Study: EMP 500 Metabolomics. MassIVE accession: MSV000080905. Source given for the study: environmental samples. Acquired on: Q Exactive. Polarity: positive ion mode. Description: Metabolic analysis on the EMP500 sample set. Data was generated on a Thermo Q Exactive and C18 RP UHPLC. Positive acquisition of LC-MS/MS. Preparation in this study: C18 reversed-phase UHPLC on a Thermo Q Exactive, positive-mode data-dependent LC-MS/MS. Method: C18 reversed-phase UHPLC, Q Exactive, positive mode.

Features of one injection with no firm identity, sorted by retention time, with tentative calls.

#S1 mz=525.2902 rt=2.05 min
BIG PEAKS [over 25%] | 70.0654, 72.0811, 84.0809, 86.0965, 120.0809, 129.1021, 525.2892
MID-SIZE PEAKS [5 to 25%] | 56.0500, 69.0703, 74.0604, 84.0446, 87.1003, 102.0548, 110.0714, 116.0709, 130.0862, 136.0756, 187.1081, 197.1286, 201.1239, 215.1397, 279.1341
Tentative composition C25H41N4O8+. This ion alone may not settle the call. Estimated probability 0.72.
Fragment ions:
  525.2892 C25H41N4O8+ precursor
  279.1341 C14H19N2O4+
  215.1397 C10H19N2O3+
  201.1239 C9H17N2O3+
  197.1286 C10H17N2O2+
  187.1081 C8H15N2O3+
  136.0756 C8H10NO+
  130.0862 C6H12NO2+
  129.1021 C6H13N2O+
  120.0809 C8H10N+
  116.0709 C5H10NO2+
  110.0714 C5H8N3+
  102.0548 C4H8NO2+
  86.0965 C5H12N+
  84.0809 C5H10N+
  84.0446 C4H6NO+
  74.0604 C3H8NO+
  72.0811 C4H10N+
  70.0654 C4H8N+
  69.0703 C5H9+
  56.0500 C3H6N+

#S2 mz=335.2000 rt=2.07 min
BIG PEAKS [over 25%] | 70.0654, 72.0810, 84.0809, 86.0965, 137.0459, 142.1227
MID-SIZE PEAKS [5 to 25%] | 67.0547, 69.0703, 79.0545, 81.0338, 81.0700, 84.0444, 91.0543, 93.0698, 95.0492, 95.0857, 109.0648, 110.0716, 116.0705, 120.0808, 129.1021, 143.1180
Low-mass fragments fit 120.0808 C8H10N+, 116.0705 C5H10NO2+, 95.0857 C7H11+, 93.0698 C7H9+, 91.0543 C7H7+, 86.0965 C5H12N+, 84.0809 C5H10N+, 84.0444 C4H6NO+, 81.0700 C6H9+, 81.0338 C5H5O+, 79.0545 C6H7+, 72.0810 C4H10N+, 70.0654 C4H8N+, 69.0703 C5H9+, 67.0547 C5H7+. Commonly read as 120.0808 (phenylalanine immonium), 86.0965 (leucine or isoleucine immonium), 84.0809 (lysine or pipecolate immonium), though other structures fit. No confident formula. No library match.

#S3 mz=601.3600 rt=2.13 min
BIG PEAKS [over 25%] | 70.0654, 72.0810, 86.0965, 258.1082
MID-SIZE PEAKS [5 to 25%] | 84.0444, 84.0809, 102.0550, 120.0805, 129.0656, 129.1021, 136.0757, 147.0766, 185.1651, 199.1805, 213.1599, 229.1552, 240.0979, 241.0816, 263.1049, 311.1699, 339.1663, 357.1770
Low-mass fragments fit 129.0656 C5H9N2O2+, 120.0805 C8H10N+, 102.0550 C4H8NO2+, 86.0965 C5H12N+, 84.0809 C5H10N+, 84.0444 C4H6NO+, 72.0810 C4H10N+, 70.0654 C4H8N+. Commonly read as 86.0965 (leucine or isoleucine immonium), 84.0444 (glutamate or glutamine fragment), 70.0654 (proline immonium), though other structures fit. No confident formula. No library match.
